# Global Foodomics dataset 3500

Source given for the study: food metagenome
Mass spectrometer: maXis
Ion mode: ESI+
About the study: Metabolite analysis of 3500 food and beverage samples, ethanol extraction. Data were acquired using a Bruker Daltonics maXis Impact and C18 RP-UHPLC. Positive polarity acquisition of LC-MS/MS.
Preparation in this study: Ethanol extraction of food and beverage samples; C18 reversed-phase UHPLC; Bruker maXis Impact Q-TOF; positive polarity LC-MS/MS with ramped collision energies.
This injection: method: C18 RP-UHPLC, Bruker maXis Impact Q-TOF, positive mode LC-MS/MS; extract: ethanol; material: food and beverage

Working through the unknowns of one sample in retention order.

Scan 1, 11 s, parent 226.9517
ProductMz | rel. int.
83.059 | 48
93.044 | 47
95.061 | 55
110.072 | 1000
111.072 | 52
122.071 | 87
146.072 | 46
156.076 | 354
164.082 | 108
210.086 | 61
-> Not annotated.

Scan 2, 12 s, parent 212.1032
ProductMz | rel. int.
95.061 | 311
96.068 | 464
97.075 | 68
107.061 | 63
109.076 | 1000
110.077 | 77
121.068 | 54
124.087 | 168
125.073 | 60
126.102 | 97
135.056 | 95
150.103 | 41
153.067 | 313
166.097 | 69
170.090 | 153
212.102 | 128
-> Likely N-Acetyl-3-methylhistidine, CC(=O)NC(Cc1cncn1C)C(=O)O (C9H13N3O3, [M+H]+). Likely class: Carboxylic acids and derivatives. (p = 0.78).
Candidates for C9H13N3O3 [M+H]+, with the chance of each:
  N-Acetyl-3-methylhistidine, CC(=O)NC(Cc1cncn1C)C(=O)O 78%
  N-Acetyl-1-methyl-histidine, CC(=O)NC(Cc1cn(C)cn1)C(=O)O 3%
  none of these 19%
Peak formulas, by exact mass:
  212.102: C9H14N3O3+ (precursor)
  166.097: C8H12N3O+ (loss of CH2O2)
  153.067: C7H9N2O2+ (loss of C2H5NO)
  150.103: C8H12N3+ (loss of CH2O3)
  135.056: C7H7N2O+ (loss of C2H7NO2)
  126.102: C6H12N3+ (loss of C3H2O3)
  124.087: C6H10N3+ (loss of C3H4O3)
  109.076: C6H9N2+
  107.061: C6H7N2+
  95.061: C5H7N2+

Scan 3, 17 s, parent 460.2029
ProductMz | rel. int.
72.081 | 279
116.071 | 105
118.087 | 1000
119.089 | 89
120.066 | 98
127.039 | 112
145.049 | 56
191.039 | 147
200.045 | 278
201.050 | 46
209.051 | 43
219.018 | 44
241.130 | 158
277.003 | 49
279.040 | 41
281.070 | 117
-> Small ions: 127.039 C6H7O3+, 120.066 C4H10NO3+, 118.087 C5H12NO2+, 116.071 C5H10NO2+, 72.081 C4H10N+.

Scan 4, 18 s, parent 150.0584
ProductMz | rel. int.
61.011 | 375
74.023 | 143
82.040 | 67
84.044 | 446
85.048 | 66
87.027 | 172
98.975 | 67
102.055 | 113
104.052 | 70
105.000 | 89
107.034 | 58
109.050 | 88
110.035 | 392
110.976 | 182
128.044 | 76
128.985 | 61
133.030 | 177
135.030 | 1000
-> Composition C5H12NO2S+; not identified further. Some main peaks are unassigned, so the spectrum may be mixed.

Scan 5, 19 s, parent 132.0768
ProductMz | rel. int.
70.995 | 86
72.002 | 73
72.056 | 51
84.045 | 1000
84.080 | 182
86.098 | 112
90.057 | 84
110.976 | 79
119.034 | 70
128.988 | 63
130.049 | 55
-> Composition C4H10N3O2+; not identified further. A better scan would help confirm this.

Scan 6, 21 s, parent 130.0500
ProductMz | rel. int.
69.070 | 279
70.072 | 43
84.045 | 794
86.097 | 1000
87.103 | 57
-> Composition C5H8NO3+; not identified further. Some main peaks are unassigned, so the spectrum may be mixed.

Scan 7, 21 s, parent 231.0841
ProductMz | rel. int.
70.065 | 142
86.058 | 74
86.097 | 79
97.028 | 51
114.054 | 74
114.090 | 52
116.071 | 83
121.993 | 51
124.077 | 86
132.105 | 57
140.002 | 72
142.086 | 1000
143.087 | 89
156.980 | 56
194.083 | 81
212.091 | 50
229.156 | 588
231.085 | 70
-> Not annotated.

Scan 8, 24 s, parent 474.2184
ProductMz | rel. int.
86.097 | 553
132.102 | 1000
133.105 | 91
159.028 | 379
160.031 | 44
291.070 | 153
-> Likely formula C19H31N5O9 ([M+H]+, ion C19H32N5O9+). A better scan would help confirm this. (p = 0.70).
Candidates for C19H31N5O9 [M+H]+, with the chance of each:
  CC(C)C(N)C(=O)NC(CC(=O)O)C(=O)NCC(=O)N1CCCC1C(=O)NC(CO)C(=O)O (in silico) 11%
  none of these 89%
Peak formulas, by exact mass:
  291.070: C9H13N3O8+•
  159.028: C4H5N3O4+•
  132.102: C6H14NO2+
  86.097: C5H12N+
